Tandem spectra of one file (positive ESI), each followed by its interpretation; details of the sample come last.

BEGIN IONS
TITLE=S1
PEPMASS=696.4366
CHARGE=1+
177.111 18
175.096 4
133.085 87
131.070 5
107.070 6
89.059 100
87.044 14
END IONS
Likely HO-PEG15-OH, OCCOCCOCCOCCOCCOCCOCCOCCOCCOCCOCCOCCOCCOCCOCCO (C30H62O16, [M+NH4]+). Class: Organooxygen compounds. (p = 0.88). tR 261 s.
Structure candidates for C30H62O16 [M+NH4]+, most likely first: HO-PEG15-OH, OCCOCCOCCOCCOCCOCCOCCOCCOCCOCCOCCOCCOCCOCCOCCO 88%; other 12%
Peaks: m/z 87.044 C4H7O2+; m/z 89.059 C4H9O2+ from *CCOCCO; m/z 107.070 C4H11O3+ from *OCCOCCO; m/z 131.070 C6H11O3+; m/z 133.085 C6H13O3+ from *CCOCCOCCO; m/z 175.096 C8H15O4+; m/z 177.111 C8H17O4+ from *CCOCCOCCOCCO

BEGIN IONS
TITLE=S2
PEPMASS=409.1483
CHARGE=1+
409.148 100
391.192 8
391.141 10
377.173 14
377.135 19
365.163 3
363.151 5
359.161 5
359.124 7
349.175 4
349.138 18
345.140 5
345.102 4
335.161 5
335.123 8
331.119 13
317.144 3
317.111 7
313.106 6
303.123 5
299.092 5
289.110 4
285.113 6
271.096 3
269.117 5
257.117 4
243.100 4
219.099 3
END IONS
Composition C20H25O9+; not identified further. A better scan would help confirm this. tR 271 s.

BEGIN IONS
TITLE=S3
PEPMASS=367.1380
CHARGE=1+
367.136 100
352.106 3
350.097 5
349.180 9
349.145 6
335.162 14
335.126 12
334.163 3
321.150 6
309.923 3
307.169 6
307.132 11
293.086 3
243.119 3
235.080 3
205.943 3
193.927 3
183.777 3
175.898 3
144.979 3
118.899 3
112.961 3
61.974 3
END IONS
Composition C18H23O8+; not identified further. A better scan would help confirm this. tR 272 s.

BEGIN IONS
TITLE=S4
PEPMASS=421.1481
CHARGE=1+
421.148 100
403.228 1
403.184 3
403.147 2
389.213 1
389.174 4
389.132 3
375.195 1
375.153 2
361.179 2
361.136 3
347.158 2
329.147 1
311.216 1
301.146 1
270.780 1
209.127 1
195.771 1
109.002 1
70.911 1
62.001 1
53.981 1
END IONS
Tentative composition C21H25O9+. A better scan would help confirm this. tR 280 s.

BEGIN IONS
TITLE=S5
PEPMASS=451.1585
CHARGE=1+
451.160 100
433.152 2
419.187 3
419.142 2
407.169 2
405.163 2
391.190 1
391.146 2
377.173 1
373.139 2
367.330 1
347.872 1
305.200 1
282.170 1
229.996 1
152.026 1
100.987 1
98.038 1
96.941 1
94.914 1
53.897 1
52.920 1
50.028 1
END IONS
Composition C22H27O10+; not identified further. A better scan would help confirm this. tR 289 s.

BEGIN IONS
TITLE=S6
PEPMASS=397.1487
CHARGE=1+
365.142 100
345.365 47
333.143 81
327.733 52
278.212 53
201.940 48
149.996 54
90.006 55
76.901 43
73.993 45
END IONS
Composition C19H25O9+; not identified further. A better scan would help confirm this. tR 291 s.

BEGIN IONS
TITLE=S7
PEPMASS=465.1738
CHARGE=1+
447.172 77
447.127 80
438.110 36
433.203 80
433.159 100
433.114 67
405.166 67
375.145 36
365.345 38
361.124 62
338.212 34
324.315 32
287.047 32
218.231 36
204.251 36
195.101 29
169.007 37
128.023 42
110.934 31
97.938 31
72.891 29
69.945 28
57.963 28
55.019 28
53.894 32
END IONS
Tentative composition C23H29O10+. A better scan would help confirm this. tR 291 s.

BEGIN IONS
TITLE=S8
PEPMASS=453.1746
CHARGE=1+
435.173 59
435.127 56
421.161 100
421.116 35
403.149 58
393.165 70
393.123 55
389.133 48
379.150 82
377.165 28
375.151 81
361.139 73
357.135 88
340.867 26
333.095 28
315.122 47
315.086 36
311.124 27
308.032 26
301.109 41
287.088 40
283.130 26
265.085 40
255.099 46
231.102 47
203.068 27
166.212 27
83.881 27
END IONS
Tentative composition C22H29O10+. Another ion of the same compound would help confirm this. tR 293 s.

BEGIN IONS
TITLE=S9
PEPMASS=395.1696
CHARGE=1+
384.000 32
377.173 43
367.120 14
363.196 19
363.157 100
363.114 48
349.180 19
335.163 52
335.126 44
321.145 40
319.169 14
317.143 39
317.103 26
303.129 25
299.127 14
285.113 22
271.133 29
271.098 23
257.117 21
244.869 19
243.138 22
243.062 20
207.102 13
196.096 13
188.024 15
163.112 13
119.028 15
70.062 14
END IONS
Composition C20H27O8+; not identified further. A better scan would help confirm this. tR 294 s.

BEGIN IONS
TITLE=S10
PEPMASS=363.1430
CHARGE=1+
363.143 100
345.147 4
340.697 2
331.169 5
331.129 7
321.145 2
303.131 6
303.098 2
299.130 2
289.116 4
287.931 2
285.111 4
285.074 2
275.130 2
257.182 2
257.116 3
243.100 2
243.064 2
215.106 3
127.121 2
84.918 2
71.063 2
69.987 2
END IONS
Composition C19H23O7+; not identified further. A better scan would help confirm this. tR 307 s.

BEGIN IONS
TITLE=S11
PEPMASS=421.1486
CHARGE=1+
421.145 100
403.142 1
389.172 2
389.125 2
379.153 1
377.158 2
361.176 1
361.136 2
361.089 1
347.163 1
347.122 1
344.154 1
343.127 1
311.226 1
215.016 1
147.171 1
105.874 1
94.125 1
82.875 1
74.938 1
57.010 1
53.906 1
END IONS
Tentative composition C21H25O9+. A better scan would help confirm this. tR 311 s.

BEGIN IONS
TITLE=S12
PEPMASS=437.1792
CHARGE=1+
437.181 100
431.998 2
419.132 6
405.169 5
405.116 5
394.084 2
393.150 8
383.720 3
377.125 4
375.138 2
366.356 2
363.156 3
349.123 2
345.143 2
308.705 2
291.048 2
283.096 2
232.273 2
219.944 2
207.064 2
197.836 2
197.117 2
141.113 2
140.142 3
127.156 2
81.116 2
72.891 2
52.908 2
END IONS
Tentative composition C22H29O9+. A better scan would help confirm this. tR 314 s.

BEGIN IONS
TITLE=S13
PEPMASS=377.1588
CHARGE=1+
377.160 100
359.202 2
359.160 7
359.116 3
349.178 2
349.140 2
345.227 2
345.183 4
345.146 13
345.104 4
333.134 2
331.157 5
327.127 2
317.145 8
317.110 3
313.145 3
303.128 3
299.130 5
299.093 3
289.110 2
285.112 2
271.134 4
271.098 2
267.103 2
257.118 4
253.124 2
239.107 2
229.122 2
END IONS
Tentative composition C20H25O7+. A better scan would help confirm this. tR 314 s.

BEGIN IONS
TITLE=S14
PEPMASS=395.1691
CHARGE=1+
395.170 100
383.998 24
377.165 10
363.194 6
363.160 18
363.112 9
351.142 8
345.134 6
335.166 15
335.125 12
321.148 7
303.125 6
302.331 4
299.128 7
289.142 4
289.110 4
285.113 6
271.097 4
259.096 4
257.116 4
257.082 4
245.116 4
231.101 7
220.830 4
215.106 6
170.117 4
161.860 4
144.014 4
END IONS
Composition C20H27O8+; not identified further. A better scan would help confirm this. tR 316 s.

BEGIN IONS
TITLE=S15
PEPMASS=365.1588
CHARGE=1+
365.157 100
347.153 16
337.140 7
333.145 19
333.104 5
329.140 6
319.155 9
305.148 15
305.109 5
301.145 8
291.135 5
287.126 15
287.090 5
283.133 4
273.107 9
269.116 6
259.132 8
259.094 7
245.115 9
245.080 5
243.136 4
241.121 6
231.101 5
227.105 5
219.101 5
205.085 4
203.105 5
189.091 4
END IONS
C19H25O7+; most likely C19H24O7 as [M+H]+. No structure assigned. tR 317 s.

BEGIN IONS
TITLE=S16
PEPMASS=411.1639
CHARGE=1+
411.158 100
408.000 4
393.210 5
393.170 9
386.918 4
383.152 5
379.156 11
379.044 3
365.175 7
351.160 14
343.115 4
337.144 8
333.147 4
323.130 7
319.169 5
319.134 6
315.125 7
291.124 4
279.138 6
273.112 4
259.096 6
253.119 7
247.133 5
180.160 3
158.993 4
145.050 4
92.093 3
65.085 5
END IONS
Low-mass fragments fit 145.050 C7H5N4+. tR 319 s.

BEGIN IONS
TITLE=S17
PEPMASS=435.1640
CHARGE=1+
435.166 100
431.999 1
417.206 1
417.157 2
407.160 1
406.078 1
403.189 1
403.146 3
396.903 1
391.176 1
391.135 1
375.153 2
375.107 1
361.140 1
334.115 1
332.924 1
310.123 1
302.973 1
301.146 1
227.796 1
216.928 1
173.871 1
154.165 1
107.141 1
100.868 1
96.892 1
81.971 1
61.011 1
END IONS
Tentative composition C22H27O9+. A better scan would help confirm this. tR 321 s.

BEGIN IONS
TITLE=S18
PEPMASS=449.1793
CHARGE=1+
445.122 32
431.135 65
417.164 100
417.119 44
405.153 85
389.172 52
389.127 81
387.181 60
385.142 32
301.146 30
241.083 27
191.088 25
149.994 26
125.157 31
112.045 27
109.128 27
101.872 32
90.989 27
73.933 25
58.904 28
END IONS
Composition C23H29O9+; not identified further. A better scan would help confirm this. tR 328 s.

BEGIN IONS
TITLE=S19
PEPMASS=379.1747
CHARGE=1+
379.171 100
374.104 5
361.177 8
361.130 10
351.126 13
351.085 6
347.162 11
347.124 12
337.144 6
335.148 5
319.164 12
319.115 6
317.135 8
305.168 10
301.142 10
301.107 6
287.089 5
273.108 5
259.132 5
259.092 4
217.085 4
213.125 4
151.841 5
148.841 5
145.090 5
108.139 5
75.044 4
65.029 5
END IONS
Composition C20H27O7+; not identified further. A better scan would help confirm this. tR 331 s.

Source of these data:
Source given for the study: environmental samples
Instrument: Q Exactive
Setting: Station M, Pacific, deep water (>500 m)
Material: deep seawater dissolved organic matter
Title: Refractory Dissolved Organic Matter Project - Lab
